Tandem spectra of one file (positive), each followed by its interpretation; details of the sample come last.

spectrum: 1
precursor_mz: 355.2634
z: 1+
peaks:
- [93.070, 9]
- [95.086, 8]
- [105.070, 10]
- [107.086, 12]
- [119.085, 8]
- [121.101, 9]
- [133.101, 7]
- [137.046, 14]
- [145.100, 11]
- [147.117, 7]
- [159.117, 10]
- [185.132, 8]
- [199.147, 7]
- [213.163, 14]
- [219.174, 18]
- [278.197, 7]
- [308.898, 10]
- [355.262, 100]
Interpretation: By mass alone: 159.117 C12H15+, 145.100 C11H13+, 121.101 C9H13+, 107.086 C8H11+, 105.070 C8H9+. Observed at 365 s.

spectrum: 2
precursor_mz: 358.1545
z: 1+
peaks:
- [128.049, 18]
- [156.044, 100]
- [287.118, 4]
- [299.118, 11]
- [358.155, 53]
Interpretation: By mass alone: 128.049 C9H6N+. Ranked ion formulas (unconfirmed): C22H20N3O2+, score 0.43. Observed at 335 s.

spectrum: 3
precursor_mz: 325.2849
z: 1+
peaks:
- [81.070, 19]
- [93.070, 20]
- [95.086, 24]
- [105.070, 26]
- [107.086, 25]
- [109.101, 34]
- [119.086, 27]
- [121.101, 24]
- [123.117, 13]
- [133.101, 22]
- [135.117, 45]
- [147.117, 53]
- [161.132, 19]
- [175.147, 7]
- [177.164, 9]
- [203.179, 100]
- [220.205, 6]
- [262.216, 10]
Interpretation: By mass alone: 147.117 C11H15+, 135.117 C10H15+, 119.086 C9H11+, 109.101 C8H13+, 105.070 C8H9+. Ranked ion formulas (unconfirmed): C19H37N2O2+, score 0.41. Observed at 362 s.

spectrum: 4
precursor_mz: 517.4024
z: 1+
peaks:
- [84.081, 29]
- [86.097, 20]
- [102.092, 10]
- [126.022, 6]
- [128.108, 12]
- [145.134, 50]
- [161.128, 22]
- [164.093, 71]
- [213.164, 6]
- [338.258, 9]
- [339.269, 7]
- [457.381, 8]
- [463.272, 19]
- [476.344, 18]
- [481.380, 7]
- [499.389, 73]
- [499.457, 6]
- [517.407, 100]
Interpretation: Precursor loses C2H4O2 to 457.381. By mass alone: 128.108 C7H14NO+, 102.092 C5H12NO+, 86.097 C5H12N+, 84.081 C5H10N+. Commonly read as 86.097 (leucine or isoleucine immonium), 84.081 (lysine or pipecolate immonium), though other structures fit. Observed at 360 s.

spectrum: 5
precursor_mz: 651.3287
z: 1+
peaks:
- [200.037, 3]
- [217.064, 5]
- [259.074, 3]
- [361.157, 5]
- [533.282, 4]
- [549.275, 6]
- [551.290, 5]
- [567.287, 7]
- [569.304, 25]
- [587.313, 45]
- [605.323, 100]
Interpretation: Precursor loses CH2O2 to 605.323, CH2O2 + H2O to 587.313. Ranked ion formulas (unconfirmed): C36H47N2O9+, score 0.32. Observed at 341 s.

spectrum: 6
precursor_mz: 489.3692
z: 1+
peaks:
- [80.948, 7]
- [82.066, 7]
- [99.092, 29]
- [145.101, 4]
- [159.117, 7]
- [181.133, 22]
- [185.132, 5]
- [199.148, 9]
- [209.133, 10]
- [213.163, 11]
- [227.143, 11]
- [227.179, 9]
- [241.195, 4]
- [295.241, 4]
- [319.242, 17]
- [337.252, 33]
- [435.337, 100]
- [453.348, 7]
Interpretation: Precursor loses 3 H2O to 435.337. By mass alone: 159.117 C12H15+, 99.092 C5H11N2+, 82.066 C5H8N+. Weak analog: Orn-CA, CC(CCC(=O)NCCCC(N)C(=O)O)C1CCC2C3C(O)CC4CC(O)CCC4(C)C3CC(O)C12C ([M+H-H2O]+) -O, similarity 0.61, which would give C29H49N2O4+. Observed at 360 s.

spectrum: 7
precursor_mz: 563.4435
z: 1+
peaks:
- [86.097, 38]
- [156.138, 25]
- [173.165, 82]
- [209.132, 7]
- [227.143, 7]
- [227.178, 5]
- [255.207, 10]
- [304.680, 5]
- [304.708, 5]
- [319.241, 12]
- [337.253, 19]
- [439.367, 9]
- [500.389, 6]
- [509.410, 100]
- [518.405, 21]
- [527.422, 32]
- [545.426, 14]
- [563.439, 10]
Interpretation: Precursor loses 2 H2O to 527.422. By mass alone: 86.097 C5H12N+. Commonly read as 86.097 (leucine or isoleucine immonium), though other structures fit. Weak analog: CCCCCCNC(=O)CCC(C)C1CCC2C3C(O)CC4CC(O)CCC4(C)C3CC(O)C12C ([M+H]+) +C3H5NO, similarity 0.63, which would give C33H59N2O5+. Observed at 359 s.

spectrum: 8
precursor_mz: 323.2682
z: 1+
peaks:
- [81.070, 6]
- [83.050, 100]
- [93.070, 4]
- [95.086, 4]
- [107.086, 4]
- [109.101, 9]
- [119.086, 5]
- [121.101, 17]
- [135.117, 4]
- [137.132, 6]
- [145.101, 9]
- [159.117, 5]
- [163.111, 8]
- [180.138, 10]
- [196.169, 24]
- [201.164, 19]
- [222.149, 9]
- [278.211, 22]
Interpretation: Precursor loses C2H7N to 278.211. By mass alone: 137.132 C10H17+, 121.101 C9H13+, 109.101 C8H13+, 83.050 C5H7O+, 81.070 C6H9+. Ranked ion formulas (unconfirmed): C19H35N2O2+, score 0.31. Observed at 371 s.

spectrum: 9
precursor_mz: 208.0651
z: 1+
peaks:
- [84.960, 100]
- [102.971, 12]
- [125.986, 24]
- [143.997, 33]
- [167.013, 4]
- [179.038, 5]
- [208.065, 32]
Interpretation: Likely calcium adduct ion: CaC9H14NO2+. Observed at 362 s.

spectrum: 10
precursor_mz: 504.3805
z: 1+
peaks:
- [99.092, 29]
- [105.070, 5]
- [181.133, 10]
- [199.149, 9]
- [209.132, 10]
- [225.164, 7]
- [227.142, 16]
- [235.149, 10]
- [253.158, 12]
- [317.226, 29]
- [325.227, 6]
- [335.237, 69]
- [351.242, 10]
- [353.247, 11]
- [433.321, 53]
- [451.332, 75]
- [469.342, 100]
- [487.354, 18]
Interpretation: Precursor loses NH3 to 487.354, H2O + NH3 to 469.342. Best ion formula, uncertain: C29H50N3O4+. Observed at 337 s.

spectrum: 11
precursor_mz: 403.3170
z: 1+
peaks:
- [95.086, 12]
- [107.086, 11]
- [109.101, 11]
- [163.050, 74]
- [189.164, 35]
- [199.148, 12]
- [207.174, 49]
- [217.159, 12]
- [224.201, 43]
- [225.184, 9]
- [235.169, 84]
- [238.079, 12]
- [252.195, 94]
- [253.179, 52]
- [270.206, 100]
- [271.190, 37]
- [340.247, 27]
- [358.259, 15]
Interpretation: Precursor loses C2H7N to 358.259. By mass alone: 109.101 C8H13+, 107.086 C8H11+, 95.086 C7H11+. Ranked ion formulas (unconfirmed): C21H43N2O5+, score 0.09. Observed at 368 s.

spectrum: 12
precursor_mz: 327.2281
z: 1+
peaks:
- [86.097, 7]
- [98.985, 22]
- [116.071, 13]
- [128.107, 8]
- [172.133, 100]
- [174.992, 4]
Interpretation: Best ion formula, uncertain: C17H31N2O4+. Observed at 344 s.
Structure candidates for C17H30N2O4 [M+H]+, most likely first: CC(=O)NC(CC(C)C)C(=O)NC(CC(C)C)C(=O)C1(C)CO1 19% | other 81%

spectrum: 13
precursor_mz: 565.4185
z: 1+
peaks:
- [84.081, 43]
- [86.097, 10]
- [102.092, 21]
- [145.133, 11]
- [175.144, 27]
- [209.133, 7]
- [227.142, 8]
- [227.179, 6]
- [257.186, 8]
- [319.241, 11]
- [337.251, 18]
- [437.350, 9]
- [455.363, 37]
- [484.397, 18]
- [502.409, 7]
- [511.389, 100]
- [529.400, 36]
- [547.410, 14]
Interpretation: Precursor loses H2O to 547.410, 2 H2O to 529.400, 3 H2O to 511.389. Ion C32H57N2O6+, likely [M+H]+ of C32H56N2O6; structure open. Observed at 352 s.
Structure candidates for C32H56N2O6 [M+H]+, most likely first: CCC(=O)N(O)CCCCCNC(=O)CCC(C)C1CCC2C3C(O)CC4CC(O)CCC4(C)C3CC(O)C12C (in silico) 15% | other 85%

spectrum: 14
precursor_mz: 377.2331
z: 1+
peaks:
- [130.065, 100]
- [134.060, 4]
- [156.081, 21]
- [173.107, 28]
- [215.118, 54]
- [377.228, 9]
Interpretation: Best ion formula, uncertain: C23H29N4O+. Observed at 356 s.

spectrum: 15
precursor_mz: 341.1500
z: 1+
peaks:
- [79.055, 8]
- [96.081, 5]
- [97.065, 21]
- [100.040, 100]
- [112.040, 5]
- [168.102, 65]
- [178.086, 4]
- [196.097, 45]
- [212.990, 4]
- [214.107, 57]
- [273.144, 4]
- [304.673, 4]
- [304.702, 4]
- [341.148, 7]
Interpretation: Best ion formula, uncertain: C19H21N2O4+. Observed at 347 s.

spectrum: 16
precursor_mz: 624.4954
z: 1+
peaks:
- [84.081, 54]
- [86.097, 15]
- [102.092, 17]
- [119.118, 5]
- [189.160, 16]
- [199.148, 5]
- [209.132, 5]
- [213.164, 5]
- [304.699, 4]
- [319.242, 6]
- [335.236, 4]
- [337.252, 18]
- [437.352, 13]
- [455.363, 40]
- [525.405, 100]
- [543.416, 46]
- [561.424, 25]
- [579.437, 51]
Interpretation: Precursor loses C2H7N to 579.437. By mass alone: 119.118 C5H15N2O+, 102.092 C5H12NO+, 86.097 C5H12N+, 84.081 C5H10N+. Commonly read as 84.081 (lysine or pipecolate immonium), though other structures fit. Observed at 363 s.

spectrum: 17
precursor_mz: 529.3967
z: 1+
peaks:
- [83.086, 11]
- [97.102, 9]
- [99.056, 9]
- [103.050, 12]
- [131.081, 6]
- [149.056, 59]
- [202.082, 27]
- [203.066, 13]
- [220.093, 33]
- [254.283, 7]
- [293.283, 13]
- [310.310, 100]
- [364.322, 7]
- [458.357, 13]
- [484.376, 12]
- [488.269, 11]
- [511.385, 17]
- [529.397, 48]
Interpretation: Precursor loses H2O to 511.385, CH3NO to 484.376. By mass alone: 131.081 C5H11N2O2+, 103.050 C3H7N2O2+, 99.056 C4H7N2O+, 97.102 C7H13+, 83.086 C6H11+. Observed at 367 s.

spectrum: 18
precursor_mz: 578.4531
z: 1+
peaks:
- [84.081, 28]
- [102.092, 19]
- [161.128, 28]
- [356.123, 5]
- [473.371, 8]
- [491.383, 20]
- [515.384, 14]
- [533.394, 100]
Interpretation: Precursor loses C2H7N to 533.394. By mass alone: 102.092 C5H12NO+, 84.081 C5H10N+. Commonly read as 84.081 (lysine or pipecolate immonium), though other structures fit. Ranked ion formulas (unconfirmed): C33H60N3O5+, score 0.38. Observed at 355 s.

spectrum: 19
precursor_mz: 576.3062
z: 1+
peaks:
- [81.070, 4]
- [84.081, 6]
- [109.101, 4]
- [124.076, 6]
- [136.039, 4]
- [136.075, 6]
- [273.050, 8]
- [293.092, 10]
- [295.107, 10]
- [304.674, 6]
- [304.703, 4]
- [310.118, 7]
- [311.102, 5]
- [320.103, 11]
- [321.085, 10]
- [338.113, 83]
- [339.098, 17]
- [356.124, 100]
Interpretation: By mass alone: 84.081 C5H10N+. Ranked ion formulas (unconfirmed): C29H48NNaO7P+, score 0.21. Observed at 350 s.

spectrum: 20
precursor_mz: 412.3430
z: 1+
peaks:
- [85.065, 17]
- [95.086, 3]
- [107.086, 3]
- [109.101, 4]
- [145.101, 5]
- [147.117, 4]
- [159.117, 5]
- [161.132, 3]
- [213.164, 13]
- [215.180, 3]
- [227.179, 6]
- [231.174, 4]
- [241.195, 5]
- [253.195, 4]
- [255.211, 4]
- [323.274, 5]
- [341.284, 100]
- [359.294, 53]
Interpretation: Likely 5beta-Cholane-3alpha,7alpha,12alpha,24-tetrol, CC(CCCO)C1CCC2C3C(O)CC4CC(O)CCC4(C)C3CC(O)C12C or a close isomer (C24H42O4, [M+NH4]+). Observed at 366 s.
Structure candidates for C24H42O4 [M+NH4]+, most likely first: 5beta-Cholane-3alpha,7alpha,12alpha,24-tetrol, CC(CCCO)C1CCC2C3C(O)CC4CC(O)CCC4(C)C3CC(O)C12C 42% | CCCC(C)C1CCC2C3C(O)CC4CC(O)C(O)CC4(C)C3CC(O)C12C 4% | CCCC(C)C1CCC2C3C(O)CC4CC(O)CC(O)C4(C)C3CC(O)C12C 4% | other 50%

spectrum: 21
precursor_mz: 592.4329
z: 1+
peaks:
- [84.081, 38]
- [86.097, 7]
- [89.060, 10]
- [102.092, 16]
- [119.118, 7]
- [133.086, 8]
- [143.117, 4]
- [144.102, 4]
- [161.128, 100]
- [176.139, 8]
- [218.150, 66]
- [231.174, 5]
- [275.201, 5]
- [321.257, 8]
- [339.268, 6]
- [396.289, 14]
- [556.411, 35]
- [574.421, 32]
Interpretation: Precursor loses H2O to 574.421, 2 H2O to 556.411. Ion C33H58N3O6+, likely [M+H]+ of C33H57N3O6; structure open. Likely class: Steroids and steroid derivatives. Observed at 363 s.

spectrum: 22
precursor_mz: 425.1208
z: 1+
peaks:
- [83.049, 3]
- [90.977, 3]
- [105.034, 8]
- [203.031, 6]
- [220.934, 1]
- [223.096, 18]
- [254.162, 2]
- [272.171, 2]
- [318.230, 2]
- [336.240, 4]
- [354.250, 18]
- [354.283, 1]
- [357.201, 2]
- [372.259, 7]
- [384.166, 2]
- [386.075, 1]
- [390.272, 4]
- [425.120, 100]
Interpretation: Ion C21H22NaO8+, likely [M+Na]+ of C21H22O8; structure open. Observed at 345 s.

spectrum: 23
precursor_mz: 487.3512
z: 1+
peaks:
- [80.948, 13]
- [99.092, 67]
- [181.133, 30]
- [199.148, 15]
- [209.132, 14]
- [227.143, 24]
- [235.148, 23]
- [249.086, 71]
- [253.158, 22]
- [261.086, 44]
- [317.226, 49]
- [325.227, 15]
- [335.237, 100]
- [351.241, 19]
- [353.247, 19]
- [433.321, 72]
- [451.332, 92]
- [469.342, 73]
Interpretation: Precursor loses H2O to 469.342, 2 H2O to 451.332, 3 H2O to 433.321. Best ion formula, uncertain: C29H47N2O4+. Observed at 339 s.

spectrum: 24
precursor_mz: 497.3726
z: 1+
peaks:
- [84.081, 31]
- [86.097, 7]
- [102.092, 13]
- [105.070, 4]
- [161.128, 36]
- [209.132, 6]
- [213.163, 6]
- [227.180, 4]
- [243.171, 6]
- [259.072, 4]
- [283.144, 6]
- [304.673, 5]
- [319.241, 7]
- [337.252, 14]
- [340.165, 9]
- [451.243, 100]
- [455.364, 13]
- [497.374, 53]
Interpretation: Precursor loses C2H2O to 455.364. By mass alone: 102.092 C5H12NO+, 86.097 C5H12N+, 84.081 C5H10N+. Commonly read as 84.081 (lysine or pipecolate immonium), though other structures fit. Observed at 338 s.

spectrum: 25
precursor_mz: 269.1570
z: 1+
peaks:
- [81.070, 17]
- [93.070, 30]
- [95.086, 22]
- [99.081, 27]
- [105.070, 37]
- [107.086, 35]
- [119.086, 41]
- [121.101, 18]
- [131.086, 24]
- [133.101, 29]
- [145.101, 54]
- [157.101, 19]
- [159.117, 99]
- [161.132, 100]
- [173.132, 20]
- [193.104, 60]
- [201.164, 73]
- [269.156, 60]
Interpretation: Best ion formula, uncertain: C15H25O2S+. Observed at 337 s.

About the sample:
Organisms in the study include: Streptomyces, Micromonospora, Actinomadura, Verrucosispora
Acquired on: Q Exactive
Preparation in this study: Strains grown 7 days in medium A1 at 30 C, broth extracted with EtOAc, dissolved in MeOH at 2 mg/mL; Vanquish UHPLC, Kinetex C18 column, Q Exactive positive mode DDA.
Sample metadata: material: bacterial culture crude extract; method: Q Exactive, C18, positive mode; strain: PTE-024; extract: ethyl acetate; medium: medium A1; time: 7 days
Project: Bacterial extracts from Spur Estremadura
